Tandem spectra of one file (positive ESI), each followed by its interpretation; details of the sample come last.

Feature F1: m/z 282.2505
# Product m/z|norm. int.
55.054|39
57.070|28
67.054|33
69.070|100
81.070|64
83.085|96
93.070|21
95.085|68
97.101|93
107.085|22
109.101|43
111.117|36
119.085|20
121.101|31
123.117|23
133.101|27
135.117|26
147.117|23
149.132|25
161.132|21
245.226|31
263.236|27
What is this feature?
The ion is C18H33O2+. The selected precursor is its M+1 isotope peak. Eluted at 6.7 min.

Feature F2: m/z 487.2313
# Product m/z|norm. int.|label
69.033|15|C4H5O+
69.070|51|C5H9+
79.054|8|C6H7+
93.070|32|C7H9+
95.085|12|C7H11+
107.049|23|C7H7O+
107.085|16|C8H11+
119.085|9|C9H11+
121.065|12|C8H9O+
121.101|100|
125.096|10|C8H13O+
135.117|10|C10H15+
145.101|25|C11H13+
163.111|94|C11H15O+
203.106|13|C13H15O2+
205.049|8|C11H9O4+
217.085|10|C13H13O3+
275.091|9|C15H15O5+
281.064|13|C13H13O7+
296.065|14|
319.081|11|C16H15O7+
419.185|8|C26H27O5+ (loss of CH8O3)
Annotation?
C27H35O8+; most likely C27H34O8 as [M+H]+. No structure assigned. Eluted at 6.1 min.

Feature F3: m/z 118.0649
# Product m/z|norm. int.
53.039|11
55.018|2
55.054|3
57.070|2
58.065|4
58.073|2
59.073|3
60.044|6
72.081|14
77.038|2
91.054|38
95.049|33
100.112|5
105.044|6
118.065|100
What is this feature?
The ion is C8H8N+. This scan alone may not settle the call. Eluted at 6.6 min.

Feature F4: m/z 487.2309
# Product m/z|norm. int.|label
69.070|100|C5H9+
79.054|7|C6H7+
81.070|4|C6H9+
86.096|4|
93.070|16|C7H9+
95.049|7|C6H7O+
95.085|5|C7H11+
107.049|44|C7H7O+
107.085|9|C8H11+
119.085|4|C9H11+
121.065|19|C8H9O+
121.101|28|
135.117|6|C10H15+
145.101|10|C11H13+
163.111|71|C11H15O+
164.115|4|
203.106|6|C13H15O2+
237.074|4|C12H13O5+
281.078|7|
445.198|4|
455.240|5|
487.230|8|C27H35O8+ (precursor)
Identity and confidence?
Tentative composition C27H35O8+. Eluted at 6.6 min.

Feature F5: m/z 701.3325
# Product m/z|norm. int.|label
69.033|2|C4H5O+
71.085|5|C5H11+
81.033|2|C5H5O+
85.028|1|C4H5O2+
97.028|5|C5H5O2+
99.080|7|C6H11O+
109.028|1|C6H5O2+
127.039|3|C6H7O3+
145.049|1|C6H9O4+
265.104|7|C12H18NaO5+
283.114|4|C12H20NaO6+
325.125|5|C14H22NaO7+
343.136|3|C14H24NaO8+
381.188|2|C18H30NaO7+
399.198|18|C18H32NaO8+
400.201|2|
441.208|3|C20H34NaO9+
525.229|3|C24H38NaO11+
585.250|5|C26H42NaO13+
641.312|12|C30H50NaO13+ (loss of C2H4O2)
642.317|2|
701.333|100|C32H54NaO15+ (precursor)
Identity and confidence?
C32H54NaO15+; most likely C32H54O15 as [M+Na]+. No structure assigned. Eluted at 6.5 min.

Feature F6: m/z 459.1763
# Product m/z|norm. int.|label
296.065|100|C15H13NaO5+•
297.069|12|
459.176|19|C26H28NaO6+ (precursor)
What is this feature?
C26H28NaO6+; most likely C26H28O6 as [M+Na]+. No structure assigned. Eluted at 6.7 min.

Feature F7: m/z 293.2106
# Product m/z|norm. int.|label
67.054|12|C5H7+
79.054|12|C6H7+
81.070|18|C6H9+
93.070|13|C7H9+
95.049|12|C6H7O+
95.085|13|C7H11+
107.049|11|C7H7O+
107.085|17|C8H11+
109.065|18|C7H9O+
119.085|11|C9H11+
121.101|11|
125.096|14|C8H13O+
133.101|11|C10H13+
137.060|25|C8H9O2+
149.096|17|C10H13O+
165.127|12|C11H17O+
229.085|24|
257.080|100|
258.084|13|
275.091|39|
275.200|48|C18H27O2+ (loss of H2O)
293.212|53|C18H29O3+ (precursor)
Which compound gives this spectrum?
The ion is C18H29O3+. Eluted at 6.6 min.

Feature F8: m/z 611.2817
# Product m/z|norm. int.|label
138.052|2|C5H9NNaO2+
237.120|3|C10H18N2NaO3+
295.105|3|C15H16N2NaO3+
318.109|1|C18H17NNaO3+
334.173|6|C15H25N3NaO4+
348.167|2|C19H23N3NaO2+
394.172|7|C20H25N3NaO4+
395.175|1|
415.161|4|
463.231|1|C24H32N4NaO4+
468.225|3|C27H31N3NaO3+
469.229|1|
486.237|1|
491.225|12|C25H32N4NaO5+
492.228|2|
514.229|4|C28H33N3NaO5+ (loss of C5H7NO)
515.234|1|
567.293|1|C32H40N4NaO4+ (loss of CO2)
583.288|6|C32H40N4NaO5+ (loss of CO)
584.290|1|
611.281|100|C33H40N4NaO6+ (precursor)
Best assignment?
Tentative composition C33H40N4NaO6+. Eluted at 6.2 min.
Candidates for C33H40N4O6 [M+Na]+, with the chance of each: CC(C)C1NC(=O)C2CCCN2C(=O)C(Cc2ccccc2)NC(=O)C(Cc2ccccc2)OC(=O)C2CCCN2C1=O (in silico) 0.13; none of these 0.87

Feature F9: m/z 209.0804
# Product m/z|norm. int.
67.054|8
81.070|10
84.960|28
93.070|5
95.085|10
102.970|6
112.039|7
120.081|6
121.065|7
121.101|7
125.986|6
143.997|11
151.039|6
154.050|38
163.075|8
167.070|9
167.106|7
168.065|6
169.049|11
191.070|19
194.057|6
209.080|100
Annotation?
Precursor loses H2O to 191.070, C2H2O to 167.070, CH2O2 to 163.075. Small ions: 169.049 C8H9O4+, 167.070 C9H11O3+, 154.050 C7H8NO3+, 121.065 C8H9O+, 95.085 C7H11+, 93.070 C7H9+, 81.070 C6H9+, 67.054 C5H7+. Eluted at 6.6 min.

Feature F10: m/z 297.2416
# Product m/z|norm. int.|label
67.054|45|C5H7+
69.070|23|C5H9+
71.049|19|C4H7O+
71.085|17|C5H11+
81.070|100|C6H9+
83.085|24|C6H11+
85.065|25|C5H9O+
95.085|100|C7H11+
97.101|20|C7H13+
99.080|28|C6H11O+
107.085|17|C8H11+
109.101|59|C8H13+
121.101|26|
123.117|36|C9H15+
135.117|21|C10H15+
137.132|18|C10H17+
147.116|22|C11H15+
223.148|23|
224.152|18|
261.221|20|C18H29O+ (loss of 2 H2O)
279.207|24|
279.230|43|
Which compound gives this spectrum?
A weak lead: FA 18:1;O2, C18H34O4, [M+H-H2O]+. Eluted at 6.3 min.

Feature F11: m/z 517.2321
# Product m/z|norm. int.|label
67.054|1|C5H7+
69.033|1|C4H5O+
69.070|5|C5H9+
81.070|2|C6H9+
93.070|2|C7H9+
95.085|2|C7H11+
107.049|2|C7H7O+
107.085|1|C8H11+
109.101|1|C8H13+
119.085|1|C9H11+
121.101|3|
163.112|4|C11H15O+
182.081|3|
263.236|1|C18H31O+
296.065|3|
297.070|5|
298.071|4|
475.205|6|
476.210|3|
481.255|25|C27H38NaO6+ (loss of HCl)
482.259|4|
517.232|100|C27H39ClNaO6+ (precursor)
What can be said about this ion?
C27H39ClNaO6+; most likely C27H39ClO6 as [M+Na]+. No structure assigned. This scan alone may not settle the call. Eluted at 6.7 min.

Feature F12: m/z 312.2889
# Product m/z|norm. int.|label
55.054|11|C4H7+
57.070|12|C4H9+
67.054|22|C5H7+
69.070|26|C5H9+
79.054|12|C6H7+
81.070|32|C6H9+
83.085|18|C6H11+
86.060|86|C4H8NO+
93.070|16|C7H9+
95.085|33|C7H11+
97.101|12|C7H13+
105.070|12|C8H9+
107.085|11|C8H11+
109.101|22|C8H13+
119.085|12|C9H11+
121.101|12|
123.117|13|C9H15+
133.101|14|C10H13+
147.116|12|C11H15+
264.268|14|C18H34N+ (loss of CH4O2)
294.278|100|C19H36NO+ (loss of H2O)
295.281|12|
What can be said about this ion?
A weak lead: SPB 19:2;O2, C19H37NO2, [M+H]+. Eluted at 6.1 min.

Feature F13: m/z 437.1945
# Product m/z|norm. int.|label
69.070|100|C5H9+
79.054|5|C6H7+
93.070|8|C7H9+
95.049|6|C6H7O+
107.049|45|C7H7O+
107.085|5|C8H11+
121.065|19|C8H9O+
121.101|6|
145.101|5|C11H13+
163.111|38|C11H15O+
275.091|7|C15H15O5+
365.174|7|C23H25O4+ (loss of C3H4O2)
437.195|52|C26H29O6+ (precursor)
What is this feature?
Tentative composition C26H29O6+. Eluted at 6.5 min.

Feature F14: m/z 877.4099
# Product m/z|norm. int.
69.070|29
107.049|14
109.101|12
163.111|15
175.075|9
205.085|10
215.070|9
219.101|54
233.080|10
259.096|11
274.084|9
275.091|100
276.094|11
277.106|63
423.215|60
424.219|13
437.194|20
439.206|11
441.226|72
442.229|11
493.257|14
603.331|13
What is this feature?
Small ions: 163.111 C11H15O+, 109.101 C8H13+, 107.049 C7H7O+, 69.070 C5H9+. Eluted at 6.5 min.

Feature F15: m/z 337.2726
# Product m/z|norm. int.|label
55.054|13|C4H7+
57.034|13|C3H5O+
62.060|9|
67.054|31|C5H7+
69.070|25|C5H9+
79.054|6|C6H7+
81.070|45|C6H9+
83.085|21|C6H11+
93.070|11|C7H9+
95.085|46|C7H11+
97.101|14|C7H13+
107.085|9|C8H11+
109.101|27|C8H13+
121.101|10|
123.117|12|C9H15+
133.101|8|C10H13+
149.132|6|C11H17+
214.143|9|
245.226|6|C18H29+ (loss of C3H8O3)
263.236|12|C18H31O+ (loss of C3H6O2)
320.258|8|
337.273|100|C21H37O3+ (precursor)
Annotation?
A weak lead: MG 18:2, C21H38O4, [M+H-H2O]+. Eluted at 6.1 min.

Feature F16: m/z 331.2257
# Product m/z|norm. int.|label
74.060|11|
133.101|7|C10H13+
159.117|5|C12H15+
171.117|5|C13H15+
187.111|6|C13H15O+
197.132|7|C15H17+
209.132|5|
211.148|20|C16H19+
213.163|6|C16H21+
223.148|14|
224.155|7|C17H20+•
227.143|5|C16H19O+
239.142|11|
241.158|6|C17H21O+ (loss of C4H10O2)
257.153|8|C17H21O2+ (loss of C4H10O)
265.195|6|C20H25+ (loss of CH6O3)
267.210|6|C20H27+ (loss of CH2O2 + H2O)
277.194|12|C21H25+ (loss of 3 H2O)
283.205|5|C20H27O+ (loss of CH4O2)
295.205|23|C21H27O+ (loss of 2 H2O)
313.215|13|C21H29O2+ (loss of H2O)
331.226|100|C21H31O3+ (precursor)
Best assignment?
C21H31O3+; most likely C21H30O3 as [M+H]+. No structure assigned. Eluted at 6.3 min.

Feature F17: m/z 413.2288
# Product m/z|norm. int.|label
69.070|4|C5H9+
163.036|14|C7H8NaO3+
182.117|6|
214.107|10|
273.182|61|C16H26NaO2+
274.185|7|
413.229|100|C23H34NaO5+ (precursor)
Annotation?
[M+Na]+ of C23H34O5; a weak lead is Tricycloalternarene D, CC(=O)COC(C)CCCC(C)C1=CCC2(C)OC3=C(CC12)C(=O)C(O)CC3 or something close to it. Eluted at 6.6 min.
Candidates for C23H34O5 [M+Na]+, with the chance of each: Tricycloalternarene D, CC(=O)COC(C)CCCC(C)C1=CCC2(C)OC3=C(CC12)C(=O)C(O)CC3 0.42; CC(=O)OCC(C)CCCC(C)C1=CCC2(C)OC3=C(CC12)C(=O)C(O)CC3 0.10; none of these 0.48

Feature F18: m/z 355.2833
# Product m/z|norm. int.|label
57.070|21|C4H9+
67.054|53|C5H7+
69.070|38|C5H9+
71.085|21|C5H11+
81.070|100|C6H9+
83.085|39|C6H11+
93.070|24|C7H9+
95.085|91|C7H11+
97.101|35|C7H13+
107.085|26|C8H11+
109.101|67|C8H13+
121.101|40|
123.117|44|C9H15+
133.101|24|C10H13+
135.117|27|C10H15+
147.117|24|C11H15+
149.132|22|C11H17+
161.132|26|C12H17+
163.148|26|C12H19+
245.226|76|C18H29+
263.236|82|C18H31O+ (loss of C3H8O3)
337.273|59|C21H37O3+ (loss of H2O)
Annotation?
C21H39O4+; most likely C21H38O4 as [M+H]+. No structure assigned. Eluted at 6.5 min.

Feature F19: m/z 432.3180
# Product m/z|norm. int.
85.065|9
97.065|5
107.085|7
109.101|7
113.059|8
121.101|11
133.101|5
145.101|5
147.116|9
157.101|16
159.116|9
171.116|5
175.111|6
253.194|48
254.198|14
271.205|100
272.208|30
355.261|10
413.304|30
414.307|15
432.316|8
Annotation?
C27H43O4+; most likely C27H42O4 as [M+H]+. No structure assigned. The selected precursor is its M+1 isotope peak. Eluted at 6.3 min.

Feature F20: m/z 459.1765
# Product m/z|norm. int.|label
296.065|100|C15H13NaO5+•
297.069|13|
459.177|18|C26H28NaO6+ (precursor)
What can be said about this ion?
C26H28NaO6+; most likely C26H28O6 as [M+Na]+. No structure assigned. Eluted at 6.3 min.

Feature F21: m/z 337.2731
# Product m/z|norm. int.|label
55.054|9|C4H7+
57.034|8|C3H5O+
67.054|20|C5H7+
69.070|17|C5H9+
81.070|28|C6H9+
83.085|13|C6H11+
93.070|7|C7H9+
95.085|30|C7H11+
97.101|9|C7H13+
107.085|7|C8H11+
109.101|18|C8H13+
121.101|6|
123.117|9|C9H15+
133.101|5|C10H13+
135.116|4|C10H15+
147.117|4|C11H15+
240.966|7|
245.226|5|C18H29+ (loss of C3H8O3)
263.237|7|C18H31O+ (loss of C3H6O2)
296.065|100|
297.069|17|
337.273|67|C21H37O3+ (precursor)
Identity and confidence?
The ion is C21H37O3+. Eluted at 6.6 min.

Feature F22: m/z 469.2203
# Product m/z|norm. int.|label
69.070|76|C5H9+
93.070|25|C7H9+
95.085|13|C7H11+
107.049|32|C7H7O+
107.085|15|C8H11+
121.065|15|C8H9O+
121.101|49|
145.101|17|C11H13+
163.111|43|C11H15O+
168.065|100|
187.039|24|C11H7O3+
229.049|14|C13H9O4+
231.065|28|C13H11O4+
243.101|12|C15H15O3+
271.096|30|C16H15O4+
275.055|12|C14H11O6+
275.091|16|C15H15O5+
305.152|14|C21H21O2+
367.190|25|C23H27O4+
393.206|87|C25H29O4+ (loss of C2H4O3)
394.209|11|
469.222|31|C27H33O7+ (precursor)
Annotation?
The ion is C27H33O7+. Eluted at 6.2 min.

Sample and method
Organism or sample type: Alternaria
Acquired on: Q Exactive
Preparation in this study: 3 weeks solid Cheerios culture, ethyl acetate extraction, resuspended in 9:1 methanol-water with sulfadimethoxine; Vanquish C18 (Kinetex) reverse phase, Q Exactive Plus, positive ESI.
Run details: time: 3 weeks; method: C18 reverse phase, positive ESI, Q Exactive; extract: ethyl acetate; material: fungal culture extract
Title: Chemical and Genetic Fungal Diversity
